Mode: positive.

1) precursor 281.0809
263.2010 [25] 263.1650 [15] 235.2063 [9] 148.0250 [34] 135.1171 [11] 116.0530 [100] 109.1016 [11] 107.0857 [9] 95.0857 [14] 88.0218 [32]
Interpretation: C10H21N2OS3+; most likely C10H20N2OS3 as [M+H]+. No structure assigned. This scan alone may not settle the call. Retention 591 s.
Peak formulas, by exact mass: 88.0218 C3H6NS+; 95.0857 C7H11+; 107.0857 C8H11+; 109.1016 C8H13+; 116.0530 C5H10NS+; 135.1171 C10H15+; 148.0250 C5H10NS2+
Ranked candidates for C10H20N2OS3 [M+H]+: S-(diethylcarbamothioylsulfanyl) N,N-diethylcarbamothioate, CCN(CC)C(=O)SSC(=S)N(CC)CC 0.22; not listed 0.78

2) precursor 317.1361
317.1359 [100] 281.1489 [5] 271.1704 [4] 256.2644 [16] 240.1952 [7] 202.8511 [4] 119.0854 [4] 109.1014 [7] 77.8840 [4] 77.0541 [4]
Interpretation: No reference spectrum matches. Formula: undetermined. By mass alone: 119.0854 C9H11+, 109.1014 C8H13+. Retention 541 s.

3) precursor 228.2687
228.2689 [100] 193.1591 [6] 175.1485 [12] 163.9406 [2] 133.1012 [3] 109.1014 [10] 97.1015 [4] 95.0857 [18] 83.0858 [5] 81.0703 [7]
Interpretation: Best ion formula, uncertain: C15H34N+. Retention 565 s.

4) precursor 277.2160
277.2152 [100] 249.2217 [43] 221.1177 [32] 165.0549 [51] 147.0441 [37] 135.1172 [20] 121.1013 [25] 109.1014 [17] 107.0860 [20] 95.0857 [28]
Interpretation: Composition C18H29O2+; not identified further. Retention 608 s.
Peak formulas, by exact mass: 95.0857 C7H11+; 107.0860 C8H11+; 109.1014 C8H13+; 121.1013 C9H13+; 135.1172 C10H15+; 249.2217 C17H29O+ (loss of CO); 277.2152 C18H29O2+ (precursor)

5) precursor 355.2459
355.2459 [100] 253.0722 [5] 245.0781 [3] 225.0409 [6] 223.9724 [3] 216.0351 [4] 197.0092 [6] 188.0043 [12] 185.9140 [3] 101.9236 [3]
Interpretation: Composition C18H36NaO5+; not identified further. This ion alone may not settle the call. Retention 537 s.

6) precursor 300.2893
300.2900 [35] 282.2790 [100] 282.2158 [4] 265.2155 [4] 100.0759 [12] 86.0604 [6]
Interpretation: Tentatively the lipid SPB 18:1;O2 (C18H37NO2, [M+H]+). Retention 584 s.
Peak formulas, by exact mass: 86.0604 C4H8NO+; 100.0759 C5H10NO+; 282.2790 C18H36NO+ (loss of H2O); 300.2900 C18H38NO2+ (precursor)

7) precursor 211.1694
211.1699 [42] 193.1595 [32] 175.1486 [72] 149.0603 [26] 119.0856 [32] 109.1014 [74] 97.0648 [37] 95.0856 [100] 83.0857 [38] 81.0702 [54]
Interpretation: Probably FA 13:1;O, C13H24O3, as [M+H-H2O]+. Retention 563 s.
Peak formulas, by exact mass: 81.0702 C6H9+; 83.0857 C6H11+; 95.0856 C7H11+; 97.0648 C6H9O+; 109.1014 C8H13+; 175.1486 C13H19+ (loss of 2 H2O); 193.1595 C13H21O+ (loss of H2O); 211.1699 C13H23O2+ (precursor)

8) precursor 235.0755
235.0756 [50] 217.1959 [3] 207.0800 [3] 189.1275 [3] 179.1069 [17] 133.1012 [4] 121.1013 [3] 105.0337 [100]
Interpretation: Best ion formula, uncertain: C16H11O2+. Retention 546 s.
Peak formulas, by exact mass: 105.0337 C7H5O+; 235.0756 C16H11O2+ (precursor)

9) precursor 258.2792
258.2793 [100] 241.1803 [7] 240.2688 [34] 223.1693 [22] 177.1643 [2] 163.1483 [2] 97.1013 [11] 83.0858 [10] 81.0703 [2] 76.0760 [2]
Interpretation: [M+H]+ of C16H35NO; probably 1-aminohexadecan-2-ol, CCCCCCCCCCCCCCC(O)CN or a near isomer. Retention 567 s.
Peak formulas, by exact mass: 76.0760 C3H10NO+; 81.0703 C6H9+; 83.0858 C6H11+; 97.1013 C7H13+; 240.2688 C16H34N+ (loss of H2O); 258.2793 C16H36NO+ (precursor)
Ranked candidates for C16H35NO [M+H]+: 1-aminohexadecan-2-ol, CCCCCCCCCCCCCCC(O)CN 0.72; not listed 0.28

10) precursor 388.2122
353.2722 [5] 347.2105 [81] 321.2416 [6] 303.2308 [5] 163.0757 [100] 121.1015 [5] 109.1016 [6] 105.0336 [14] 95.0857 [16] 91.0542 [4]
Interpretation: Best ion formula, uncertain: C22H30NO5+. Retention 627 s.
Peak formulas, by exact mass: 91.0542 C7H7+; 95.0857 C7H11+; 105.0336 C7H5O+; 109.1016 C8H13+; 121.1015 C9H13+; 163.0757 C10H11O2+; 347.2105 C20H29NO4+•

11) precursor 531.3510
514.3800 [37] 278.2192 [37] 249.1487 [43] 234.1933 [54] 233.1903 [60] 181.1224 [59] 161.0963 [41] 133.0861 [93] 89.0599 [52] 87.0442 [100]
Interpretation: Best ion formula, uncertain: C26H52NaO9+. This ion alone may not settle the call. Retention 653 s.
Peak formulas, by exact mass: 87.0442 C4H7O2+; 89.0599 C4H9O2+; 133.0861 C6H13O3+; 161.0963 C11H13O+; 181.1224 C11H17O2+; 233.1903 C16H25O+; 249.1487 C15H21O3+

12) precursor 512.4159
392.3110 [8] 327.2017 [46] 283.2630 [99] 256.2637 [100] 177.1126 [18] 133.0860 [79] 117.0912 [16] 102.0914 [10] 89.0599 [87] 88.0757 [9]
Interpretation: Best ion formula, uncertain: C26H58NO8+. Class: Organooxygen compounds. Retention 648 s.
Peak formulas, by exact mass: 89.0599 C4H9O2+; 117.0912 C6H13O2+; 133.0860 C6H13O3+; 177.1126 C8H17O4+; 256.2637 C16H34NO+; 327.2017 C14H31O8+

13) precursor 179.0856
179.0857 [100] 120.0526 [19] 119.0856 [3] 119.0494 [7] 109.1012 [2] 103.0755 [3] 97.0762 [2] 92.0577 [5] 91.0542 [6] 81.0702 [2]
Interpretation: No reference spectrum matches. Formula: undetermined. By mass alone: 103.0755 C5H11O2+. Retention 614 s.

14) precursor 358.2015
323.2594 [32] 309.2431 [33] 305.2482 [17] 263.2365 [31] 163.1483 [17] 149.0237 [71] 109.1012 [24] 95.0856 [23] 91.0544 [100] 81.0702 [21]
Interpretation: Best ion formula, uncertain: C21H28NO4+. Retention 632 s.
Peak formulas, by exact mass: 81.0702 C6H9+; 91.0544 C7H7+; 95.0856 C7H11+; 109.1012 C8H13+; 149.0237 C8H5O3+; 163.1483 C12H19+

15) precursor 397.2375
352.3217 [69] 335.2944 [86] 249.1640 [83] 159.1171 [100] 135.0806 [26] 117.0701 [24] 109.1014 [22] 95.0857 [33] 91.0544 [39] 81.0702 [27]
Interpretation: C25H33O4+; most likely C25H32O4 as [M+H]+. No structure assigned. Retention 662 s.
Peak formulas, by exact mass: 81.0702 C6H9+; 91.0544 C7H7+; 95.0857 C7H11+; 109.1014 C8H13+; 117.0701 C9H9+; 135.0806 C9H11O+; 159.1171 C12H15+; 249.1640 C19H21+

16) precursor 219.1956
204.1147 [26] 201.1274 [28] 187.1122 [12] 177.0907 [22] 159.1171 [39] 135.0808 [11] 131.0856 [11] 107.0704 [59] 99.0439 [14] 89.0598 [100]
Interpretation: C12H27O3+; most likely C12H26O3 as [M+H]+. No structure assigned. Retention 571 s.

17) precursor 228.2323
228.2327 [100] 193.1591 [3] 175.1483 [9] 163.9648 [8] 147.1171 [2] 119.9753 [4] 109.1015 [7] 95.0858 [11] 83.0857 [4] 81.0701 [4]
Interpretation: Composition C14H30NO+; not identified further. Retention 647 s.

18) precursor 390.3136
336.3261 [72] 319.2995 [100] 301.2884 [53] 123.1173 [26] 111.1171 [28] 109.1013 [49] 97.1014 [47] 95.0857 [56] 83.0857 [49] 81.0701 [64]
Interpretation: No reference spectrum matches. Formula: undetermined. By mass alone: 123.1173 C9H15+, 111.1171 C8H15+, 109.1013 C8H13+, 97.1014 C7H13+, 95.0857 C7H11+, 83.0857 C6H11+, 81.0701 C6H9+. Retention 667 s.

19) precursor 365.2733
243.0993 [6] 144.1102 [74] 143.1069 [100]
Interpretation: Best ion formula, uncertain: C18H38NO6+. What was isolated is the M+1 isotope of that ion. Retention 628 s.

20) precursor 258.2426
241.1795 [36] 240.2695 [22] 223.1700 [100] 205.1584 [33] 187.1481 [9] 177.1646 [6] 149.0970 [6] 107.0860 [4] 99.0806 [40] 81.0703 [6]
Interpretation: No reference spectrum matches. Formula: undetermined. By mass alone: 99.0806 C6H11O+. Retention 572 s.

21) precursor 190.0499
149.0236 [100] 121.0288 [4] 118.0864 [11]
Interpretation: Best ion formula, uncertain: C10H8NO3+. Retention 636 s.
Peak formulas, by exact mass: 149.0236 C8H5O3+ (loss of C2H3N)

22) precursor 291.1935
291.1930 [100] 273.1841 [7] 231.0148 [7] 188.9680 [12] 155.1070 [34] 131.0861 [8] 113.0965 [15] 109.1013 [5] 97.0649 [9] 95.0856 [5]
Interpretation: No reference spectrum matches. Formula: undetermined. Precursor loses H2O to 273.1841. By mass alone: 155.1070 C9H15O2+, 113.0965 C7H13O+, 109.1013 C8H13+, 97.0649 C6H9O+, 95.0856 C7H11+. Retention 591 s.

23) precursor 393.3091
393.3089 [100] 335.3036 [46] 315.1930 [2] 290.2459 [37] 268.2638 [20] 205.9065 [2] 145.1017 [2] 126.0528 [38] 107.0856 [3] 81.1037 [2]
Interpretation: [M+Na]+ of C21H42N2O3; probably Myristamidopropyl betaine, CCCCCCCCCCCCCC(=O)NCCC[N+](C)(C)CC(=O)[O-] or a near isomer. Class: Carboxylic acids and derivatives. Retention 576 s.
Peak formulas, by exact mass: 107.0856 C8H11+; 126.0528 C4H9NNaO2+; 145.1017 C11H13+; 268.2638 C17H34NO+; 290.2459 C17H33NNaO+; 335.3036 C19H40N2NaO+ (loss of C2H2O2); 393.3089 C21H42N2NaO3+ (precursor)
Ranked candidates for C21H42N2O3 [M+Na]+: Myristamidopropyl betaine, CCCCCCCCCCCCCC(=O)NCCC[N+](C)(C)CC(=O)[O-] 0.74; not listed 0.26

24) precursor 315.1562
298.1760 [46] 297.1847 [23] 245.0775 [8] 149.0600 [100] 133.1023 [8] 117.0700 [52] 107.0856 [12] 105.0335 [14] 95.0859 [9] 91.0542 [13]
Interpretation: C17H24NaO4+; most likely C17H24O4 as [M+Na]+. No structure assigned. This ion alone may not settle the call. Retention 646 s.
Peak formulas, by exact mass: 91.0542 C7H7+; 95.0859 C7H11+; 105.0335 C7H5O+; 107.0856 C8H11+; 117.0700 C9H9+; 133.1023 C10H13+; 149.0600 C9H9O2+

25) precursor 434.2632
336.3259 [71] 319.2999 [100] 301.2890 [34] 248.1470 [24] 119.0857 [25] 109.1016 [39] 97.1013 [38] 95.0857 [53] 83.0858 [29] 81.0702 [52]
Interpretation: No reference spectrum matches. Formula: undetermined. By mass alone: 119.0857 C9H11+, 109.1016 C8H13+, 97.1013 C7H13+, 95.0857 C7H11+, 83.0858 C6H11+, 81.0702 C6H9+. Retention 671 s.

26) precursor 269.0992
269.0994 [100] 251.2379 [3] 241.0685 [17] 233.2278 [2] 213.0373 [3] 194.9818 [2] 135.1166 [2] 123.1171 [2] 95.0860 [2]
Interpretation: Tentatively 2,4-Diethyl-thioxanthen-9-one, CCc1cc(CC)c2sc3ccccc3c(=O)c2c1 (C17H16OS, [M+H]+). Retention 666 s.
Peak formulas, by exact mass: 95.0860 C7H11+; 213.0373 C13H9OS+ (loss of C4H8); 241.0685 C15H13OS+ (loss of C2H4); 269.0994 C17H17OS+ (precursor)
Ranked candidates for C17H16OS [M+H]+: 2,4-Diethyl-thioxanthen-9-one, CCc1cc(CC)c2sc3ccccc3c(=O)c2c1 0.51; not listed 0.49

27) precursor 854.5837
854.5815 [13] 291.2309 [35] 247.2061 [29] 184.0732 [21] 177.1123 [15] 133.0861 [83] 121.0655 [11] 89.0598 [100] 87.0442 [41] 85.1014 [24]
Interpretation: Tentatively CCCCCCCCCc1ccc(OCCOCCOCCOCCOCCOCCOCCOCCOCCOCCOCCOCCOCCOCCO)cc1 (C43H80O15, [M+NH4]+). Retention 634 s.
Peak formulas, by exact mass: 85.1014 C6H13+; 87.0442 C4H7O2+; 89.0598 C4H9O2+; 121.0655 C8H9O+; 133.0861 C6H13O3+; 177.1123 C8H17O4+; 184.0732 C9H12O4+•; 247.2061 C17H27O+; 854.5815 C43H84NO15+ (precursor)
Ranked candidates for C43H80O15 [M+NH4]+: CCCCCCCCCc1ccc(OCCOCCOCCOCCOCCOCCOCCOCCOCCOCCOCCOCCOCCOCCO)cc1 0.53; CCCCCCC(C)(C)c1ccc(OCCOCCOCCOCCOCCOCCOCCOCCOCCOCCOCCOCCOCCOCCO)cc1 0.05; not listed 0.42

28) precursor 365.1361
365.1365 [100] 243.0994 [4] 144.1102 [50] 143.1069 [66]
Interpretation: C20H22NaO5+; most likely C20H22O5 as [M+Na]+. No structure assigned. This scan alone may not settle the call. Retention 627 s.
Peak formulas, by exact mass: 143.1069 C8H15O2+; 243.0994 C13H16NaO3+; 365.1365 C20H22NaO5+ (precursor)

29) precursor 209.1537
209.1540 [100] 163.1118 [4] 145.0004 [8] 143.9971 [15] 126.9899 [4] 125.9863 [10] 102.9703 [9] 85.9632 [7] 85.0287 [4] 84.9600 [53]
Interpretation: Composition C13H21O2+; not identified further. This scan alone may not settle the call. Retention 552 s.

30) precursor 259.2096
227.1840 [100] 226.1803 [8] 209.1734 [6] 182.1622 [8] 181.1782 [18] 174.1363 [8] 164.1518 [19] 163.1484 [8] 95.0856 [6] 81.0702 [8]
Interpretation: Composition C14H28NO3+; not identified further. What was isolated is the M+1 isotope of that ion. Retention 549 s.

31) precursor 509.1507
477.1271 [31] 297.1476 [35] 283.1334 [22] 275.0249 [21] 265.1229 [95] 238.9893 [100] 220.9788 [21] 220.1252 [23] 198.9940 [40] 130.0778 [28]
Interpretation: Reads as calcium adduct ion (CaC15H32N3O12Na+). Retention 669 s.

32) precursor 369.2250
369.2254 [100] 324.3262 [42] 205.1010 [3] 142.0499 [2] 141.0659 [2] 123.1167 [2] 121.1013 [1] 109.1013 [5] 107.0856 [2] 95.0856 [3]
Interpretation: Composition C18H34NaO6+; not identified further. This ion alone may not settle the call. Retention 629 s.

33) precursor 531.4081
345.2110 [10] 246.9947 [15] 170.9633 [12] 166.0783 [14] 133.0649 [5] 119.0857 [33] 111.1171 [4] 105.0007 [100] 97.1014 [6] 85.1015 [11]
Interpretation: [M+H]+ of C30H58O5S; probably CCCCCCCCCCCCOC(=O)CCSCCC(=O)OCCCCCCC(O)CCCCC or a near isomer. Class: Carboxylic acids and derivatives. Retention 672 s.
Peak formulas, by exact mass: 85.1015 C6H13+; 97.1014 C7H13+; 105.0007 C3H5O2S+; 111.1171 C8H15+; 119.0857 C9H11+; 133.0649 C9H9O+; 345.2110 C18H33O4S+
Ranked candidates for C30H58O5S [M+H]+: Didodecyl 3,3'-sulphinylbispropionate, CCCCCCCCCCCCOC(=O)CC[S+]([O-])CCC(=O)OCCCCCCCCCCCC 0.30; CCCCCCCCCCCCOC(=O)CCSCC(O)C(=O)OCCCCCCCCCCCC 0.12; CCCCCCCCCCCCOC(=O)CCSCCC(=O)OCCCCCCC(O)CCCCC 0.09; CCCCCCCCCCCCOC(=O)CCSCCC(=O)OCCCCCCCCCCCCO (in silico) 0.06; not listed 0.43

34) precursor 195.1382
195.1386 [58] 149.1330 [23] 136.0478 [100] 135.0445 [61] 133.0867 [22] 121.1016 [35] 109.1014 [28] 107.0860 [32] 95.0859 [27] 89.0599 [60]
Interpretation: Composition C12H19O2+; not identified further. Retention 510 s.
Peak formulas, by exact mass: 95.0859 C7H11+; 107.0860 C8H11+ (loss of C4H8O2); 109.1014 C8H13+ (loss of C4H6O2); 121.1016 C9H13+ (loss of C3H6O2); 149.1330 C11H17+ (loss of CH2O2); 195.1386 C12H19O2+ (precursor)
Ranked candidates for C12H20O3 [M+H-H2O]+: 5-(6-Methyl-6-hydroxyheptyl)furan-2(5H)-one, CC(C)(O)CCCCCC1C=CC(=O)O1 0.19; not listed 0.81

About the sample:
Source given for the study: environmental samples
Mass spectrometer: Q-Exactive
Preparation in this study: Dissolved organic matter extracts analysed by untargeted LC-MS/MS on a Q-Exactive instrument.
Sample: method: Q-Exactive LC-MS/MS; material: seawater dissolved organic matter extract
Title: DOM Scripps Pier - 02162016
Repository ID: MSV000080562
